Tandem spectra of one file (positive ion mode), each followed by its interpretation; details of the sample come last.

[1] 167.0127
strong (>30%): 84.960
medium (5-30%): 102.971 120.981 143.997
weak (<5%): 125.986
Reads as inorganic or metal-containing ion. Elutes at 539 s.

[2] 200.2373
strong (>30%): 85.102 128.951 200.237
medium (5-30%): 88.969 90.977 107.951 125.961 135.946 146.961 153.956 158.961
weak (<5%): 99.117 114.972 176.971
The ion is C13H30N+. Elutes at 539 s.

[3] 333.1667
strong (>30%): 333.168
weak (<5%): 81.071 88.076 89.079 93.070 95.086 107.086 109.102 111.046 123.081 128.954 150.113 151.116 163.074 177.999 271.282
The ion is C17H26NaO5+. This ion alone may not settle the call. Elutes at 535 s.

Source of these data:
MS platform: Q Exactive
Sample: method: positive mode; run type: blank
Data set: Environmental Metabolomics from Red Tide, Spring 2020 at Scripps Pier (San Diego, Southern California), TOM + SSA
